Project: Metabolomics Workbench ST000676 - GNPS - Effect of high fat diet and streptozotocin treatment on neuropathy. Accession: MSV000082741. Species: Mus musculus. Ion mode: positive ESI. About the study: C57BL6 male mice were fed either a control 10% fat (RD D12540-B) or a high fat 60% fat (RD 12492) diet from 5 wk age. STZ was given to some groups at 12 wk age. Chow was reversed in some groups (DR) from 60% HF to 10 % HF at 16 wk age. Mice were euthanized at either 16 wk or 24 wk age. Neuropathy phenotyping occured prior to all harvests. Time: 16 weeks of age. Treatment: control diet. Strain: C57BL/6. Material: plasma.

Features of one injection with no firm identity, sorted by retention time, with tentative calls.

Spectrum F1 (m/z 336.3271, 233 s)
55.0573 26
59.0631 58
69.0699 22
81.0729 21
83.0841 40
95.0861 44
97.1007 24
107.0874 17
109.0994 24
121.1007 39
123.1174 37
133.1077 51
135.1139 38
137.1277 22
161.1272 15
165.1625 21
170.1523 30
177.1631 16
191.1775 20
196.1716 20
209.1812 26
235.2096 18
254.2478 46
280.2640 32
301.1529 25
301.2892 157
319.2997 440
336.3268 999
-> Tentative composition C22H42NO+.
Peak assignments: 336.3268 C22H42NO+ precursor | 319.2997 C22H39O+ (NH3 lost) | 301.2892 C22H37+ (H2O + NH3 lost) | 280.2640 C18H34NO+ (C4H8 lost) | 254.2478 C16H32NO+ (C6H10 lost) | 191.1775 C14H23+ (C8H19NO lost) | 170.1523 C10H20NO+ (C12H22 lost) | 165.1625 C12H21+ (C10H21NO lost) | 123.1174 C9H15+ | 121.1007 C9H13+ | 97.1007 C7H13+ | 95.0861 C7H11+ | 83.0841 C6H11+ | 69.0699 C5H9+

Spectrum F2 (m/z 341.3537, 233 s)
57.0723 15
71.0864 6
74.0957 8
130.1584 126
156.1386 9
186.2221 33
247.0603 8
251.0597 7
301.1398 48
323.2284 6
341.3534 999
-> Tentatively 1,1-dibutyl-3-dodecylurea, CCCCCCCCCCCCNC(=O)N(CCCC)CCCC or a related isomer (C21H44N2O, [M+H]+). Likely class: Organic carbonic acids and derivatives.
Ranked candidates for C21H44N2O [M+H]+: 1,1-dibutyl-3-dodecylurea, CCCCCCCCCCCCNC(=O)N(CCCC)CCCC (0.59) | something else (0.41)
Peak assignments: 341.3534 C21H45N2O+ precursor | 186.2221 C12H28N+ (C9H17NO lost) | 156.1386 C9H18NO+ (C12H27N lost) | 130.1584 C8H20N+ | 74.0957 C4H12N+ | 71.0864 C5H11+

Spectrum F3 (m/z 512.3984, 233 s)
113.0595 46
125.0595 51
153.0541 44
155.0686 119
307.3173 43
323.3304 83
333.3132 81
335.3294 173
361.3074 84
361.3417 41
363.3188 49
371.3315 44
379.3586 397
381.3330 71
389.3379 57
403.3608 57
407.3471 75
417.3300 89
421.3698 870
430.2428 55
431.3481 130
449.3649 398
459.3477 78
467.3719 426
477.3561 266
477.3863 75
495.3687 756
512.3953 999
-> C29H54NO6+; most likely C29H50O6 as [M+NH4]+. No structure assigned.
Peak assignments: 512.3953 C29H54NO6+ precursor | 495.3687 C29H51O6+ (NH3 lost) | 477.3561 C29H49O5+ (H2O + NH3 lost) | 467.3719 C28H51O5+ (CH3NO lost) | 459.3477 C29H47O4+ (2 H2O + NH3 lost) | 449.3649 C28H49O4+ (CH5NO2 lost) | 431.3481 C28H47O3+ (CH7NO3 lost) | 421.3698 C27H49O3+ (C2H5NO3 lost) | 389.3379 C26H45O2+ (C3H9NO4 lost) | 381.3330 C24H45O3+ (C5H9NO3 lost) | 379.3586 C25H47O2+ (C4H7NO4 lost) | 371.3315 C26H43O+ (C3H11NO5 lost) | 361.3074 C24H41O2+ (C5H13NO4 lost) | 335.3294 C23H43O+ (C6H11NO5 lost) | 333.3132 C23H41O+ (C6H13NO5 lost) | 323.3304 C22H43O+ (C7H11NO5 lost) | 155.0686 C8H11O3+ | 153.0541 C8H9O3+ | 125.0595 C7H9O2+ | 113.0595 C6H9O2+

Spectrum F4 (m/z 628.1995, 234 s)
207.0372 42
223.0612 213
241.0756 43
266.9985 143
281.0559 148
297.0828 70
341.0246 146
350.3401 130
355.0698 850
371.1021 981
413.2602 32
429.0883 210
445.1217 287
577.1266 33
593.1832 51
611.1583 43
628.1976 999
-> Reads as siloxane background ion.

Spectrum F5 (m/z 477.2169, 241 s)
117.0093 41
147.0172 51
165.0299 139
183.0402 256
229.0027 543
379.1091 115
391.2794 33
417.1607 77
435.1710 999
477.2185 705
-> Tentative composition C22H39O7P2+. Likely class: Benzene and substituted derivatives.
Peak assignments: 477.2185 C22H39O7P2+ precursor | 435.1710 C19H33O7P2+ (C3H6 lost) | 417.1607 C19H31O6P2+ (C3H8O lost) | 379.1091 C15H25O7P2+ (C7H14 lost) | 165.0299 C5H10O4P+

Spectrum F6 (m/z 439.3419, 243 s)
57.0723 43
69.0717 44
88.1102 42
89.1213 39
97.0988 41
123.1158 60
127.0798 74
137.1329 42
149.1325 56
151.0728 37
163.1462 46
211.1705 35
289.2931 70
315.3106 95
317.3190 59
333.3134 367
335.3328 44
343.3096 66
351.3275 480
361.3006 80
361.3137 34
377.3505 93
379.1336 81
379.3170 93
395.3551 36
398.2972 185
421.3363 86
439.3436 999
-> C26H47O5+; most likely C26H46O5 as [M+H]+. No structure assigned. A better scan would help confirm this.
Ranked candidates for C26H46O5 [M+H]+: CCCCCCCCCCCCCCCCCC=C1CC(CO)(COC(C)=O)OC1=O (0.37) | something else (0.63)
Peak assignments: 439.3436 C26H47O5+ precursor | 379.3170 C24H43O3+ (C2H4O2 lost) | 351.3275 C23H43O2+ (C3H4O3 lost) | 335.3328 C23H43O+ (C3H4O4 lost) | 333.3134 C23H41O+ (C3H6O4 lost) | 317.3190 C23H41+ (C3H6O5 lost) | 211.1705 C13H23O2+ | 149.1325 C11H17+ | 137.1329 C10H17+ | 123.1158 C9H15+

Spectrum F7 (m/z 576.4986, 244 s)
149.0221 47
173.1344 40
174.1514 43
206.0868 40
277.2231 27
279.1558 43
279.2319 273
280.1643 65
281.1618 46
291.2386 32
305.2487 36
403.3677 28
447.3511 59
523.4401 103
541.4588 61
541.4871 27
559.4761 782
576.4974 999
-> The ion is C36H66NO4+. A better scan would help confirm this.

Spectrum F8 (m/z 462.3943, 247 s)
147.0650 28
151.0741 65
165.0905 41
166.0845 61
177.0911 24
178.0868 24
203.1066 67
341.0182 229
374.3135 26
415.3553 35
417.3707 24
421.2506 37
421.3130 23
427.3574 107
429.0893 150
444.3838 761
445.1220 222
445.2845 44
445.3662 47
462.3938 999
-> The ion is C29H52NO3+. A better scan would help confirm this.
Peak assignments: 462.3938 C29H52NO3+ precursor | 445.3662 C29H49O3+ (NH3 lost) | 444.3838 C29H50NO2+ (H2O lost) | 427.3574 C29H47O2+ (H2O + NH3 lost) | 415.3553 C28H47O2+ (CH5NO lost) | 203.1066 C13H15O2+ | 166.0845 C9H12NO2+ | 165.0905 C10H13O2+ | 151.0741 C9H11O2+

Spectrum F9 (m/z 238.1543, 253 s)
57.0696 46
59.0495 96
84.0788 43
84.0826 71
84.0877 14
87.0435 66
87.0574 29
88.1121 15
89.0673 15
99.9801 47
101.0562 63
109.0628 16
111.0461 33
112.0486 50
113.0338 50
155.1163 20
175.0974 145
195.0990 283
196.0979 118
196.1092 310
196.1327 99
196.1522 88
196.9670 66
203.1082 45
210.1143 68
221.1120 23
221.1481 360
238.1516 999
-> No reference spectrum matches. No formula scored well. Small ions: 87.0435 C4H7O2+, 59.0495 C3H7O+, 57.0696 C4H9+.

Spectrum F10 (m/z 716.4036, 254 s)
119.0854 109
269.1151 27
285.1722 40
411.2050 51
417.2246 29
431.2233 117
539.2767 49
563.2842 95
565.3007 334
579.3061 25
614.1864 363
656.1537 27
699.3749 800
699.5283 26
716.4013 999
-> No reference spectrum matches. No formula scored well. Losses from the precursor: NH3 to 699.3749. Small ions: 119.0854 C9H11+.

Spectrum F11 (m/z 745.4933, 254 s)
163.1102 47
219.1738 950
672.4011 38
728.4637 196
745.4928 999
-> [M+NH4]+ of C44H61N3O6; best candidate, uncertain: CC(C)(C)c1cc(Cn2c(=O)n(Cc3cc(C(C)(C)C)c(O)c(C(C)(C)C)c3)c(=O)n(Cc3cc(C(C)(C)C)c(O)c(C(C)(C)C)c3)c2=O)ccc1O. Likely class: Benzene and substituted derivatives.
Ranked candidates for C44H61N3O6 [M+NH4]+: CC(C)(C)c1cc(Cn2c(=O)n(Cc3cc(C(C)(C)C)c(O)c(C(C)(C)C)c3)c(=O)n(Cc3cc(C(C)(C)C)c(O)c(C(C)(C)C)c3)c2=O)ccc1O (0.67) | something else (0.33)
Peak assignments: 745.4928 C44H65N4O6+ precursor | 728.4637 C44H62N3O6+ (NH3 lost) | 672.4011 C40H54N3O6+ (C4H11N lost) | 219.1738 C15H23O+

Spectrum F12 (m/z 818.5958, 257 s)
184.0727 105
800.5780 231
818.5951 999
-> Tentative composition C44H85NO10P+. Likely class: Glycerophospholipids.
Peak assignments: 818.5951 C44H85NO10P+ precursor | 800.5780 C44H83NO9P+ (H2O lost) | 184.0727 C5H15NO4P+

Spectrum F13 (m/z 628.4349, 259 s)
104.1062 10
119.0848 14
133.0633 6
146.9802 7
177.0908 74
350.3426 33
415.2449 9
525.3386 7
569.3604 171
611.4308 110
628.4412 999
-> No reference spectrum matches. No formula scored well. Losses from the precursor: C3H9N to 569.3604. Small ions: 104.1062 C5H14NO+.

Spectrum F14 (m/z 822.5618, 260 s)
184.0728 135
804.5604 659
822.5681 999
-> Tentative composition C46H81NO9P+. A better scan would help confirm this.

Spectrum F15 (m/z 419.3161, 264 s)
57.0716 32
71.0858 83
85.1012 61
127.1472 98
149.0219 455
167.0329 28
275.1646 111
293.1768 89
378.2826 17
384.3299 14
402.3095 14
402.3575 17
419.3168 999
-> [M+H]+ of C26H42O4; probably Diisononyl phthalate, CC(C)CCCCCCOC(=O)c1ccccc1C(=O)OCCCCCCC(C)C or a near isomer. Likely class: Benzene and substituted derivatives.
Ranked candidates for C26H42O4 [M+H]+: Diisononyl phthalate, CC(C)CCCCCCOC(=O)c1ccccc1C(=O)OCCCCCCC(C)C (0.75) | Bis(3,5,5-trimethylhexyl) phthalate, CC(CCOC(=O)c1ccccc1C(=O)OCCC(C)CC(C)(C)C)CC(C)(C)C (0.08) | something else (0.17)
Peak assignments: 419.3168 C26H43O4+ precursor | 275.1646 C17H23O3+ (C9H20O lost) | 167.0329 C8H7O4+ | 149.0219 C8H5O3+ | 127.1472 C9H19+ | 85.1012 C6H13+ | 71.0858 C5H11+

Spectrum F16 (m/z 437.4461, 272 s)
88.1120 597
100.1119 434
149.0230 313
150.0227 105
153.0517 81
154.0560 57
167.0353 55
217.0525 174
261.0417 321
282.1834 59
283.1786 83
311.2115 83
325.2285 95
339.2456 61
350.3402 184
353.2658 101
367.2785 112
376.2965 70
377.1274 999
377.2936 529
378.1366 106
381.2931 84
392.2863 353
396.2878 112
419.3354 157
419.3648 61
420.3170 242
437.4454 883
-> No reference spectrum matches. No formula scored well. Small ions: 100.1119 C6H14N+, 88.1120 C5H14N+.

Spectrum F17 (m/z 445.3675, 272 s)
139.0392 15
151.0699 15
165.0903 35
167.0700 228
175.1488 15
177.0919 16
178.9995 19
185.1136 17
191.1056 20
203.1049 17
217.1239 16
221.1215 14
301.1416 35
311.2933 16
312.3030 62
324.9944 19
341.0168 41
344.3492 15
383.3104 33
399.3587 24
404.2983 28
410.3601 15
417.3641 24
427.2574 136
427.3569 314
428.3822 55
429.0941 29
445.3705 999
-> Tentative composition C29H49O3+.
Peak assignments: 445.3705 C29H49O3+ precursor | 427.3569 C29H47O2+ (H2O lost) | 399.3587 C28H47O+ (CH2O2 lost) | 311.2933 C20H39O2+ (C9H10O lost) | 203.1049 C13H15O2+ | 191.1056 C12H15O2+ | 177.0919 C11H13O2+ | 175.1488 C13H19+ | 167.0700 C9H11O3+ | 165.0903 C10H13O2+ | 139.0392 C7H7O3+

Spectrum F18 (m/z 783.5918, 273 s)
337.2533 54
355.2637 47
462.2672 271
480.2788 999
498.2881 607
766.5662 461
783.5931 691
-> C44H83N2O7S+; most likely C44H79NO7S as [M+NH4]+. No structure assigned.
Ranked candidates for C44H79NO7S [M+NH4]+: CCCCCCCCC=CCCCCCCCCOC1CCC2(C)C(C1)CC(O)C1C2CC(O)C2(C)C(C(C)CCC(=O)NCCS(=O)(=O)O)CCC12 (in silico) (0.18) | something else (0.82)
Peak assignments: 783.5931 C44H83N2O7S+ precursor | 766.5662 C44H80NO7S+ (NH3 lost) | 498.2881 C26H44NO6S+

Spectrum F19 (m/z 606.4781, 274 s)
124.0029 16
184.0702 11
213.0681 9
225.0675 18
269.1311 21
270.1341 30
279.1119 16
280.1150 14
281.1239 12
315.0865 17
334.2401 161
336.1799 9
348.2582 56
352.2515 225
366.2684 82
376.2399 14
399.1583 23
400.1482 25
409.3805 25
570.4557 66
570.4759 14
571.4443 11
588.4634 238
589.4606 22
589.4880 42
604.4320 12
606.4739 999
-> Tentative composition C33H68NO6S+.
Peak assignments: 606.4739 C33H68NO6S+ precursor | 588.4634 C33H66NO5S+ (H2O lost) | 570.4759 C33H64NO6+ (H4S lost) | 570.4557 C33H64NO4S+ (2 H2O lost) | 409.3805 C30H49+ (C3H19NO6S lost) | 366.2684 C18H40NO4S+ | 352.2515 C17H38NO4S+ | 348.2582 C18H38NO3S+ | 334.2401 C17H36NO3S+
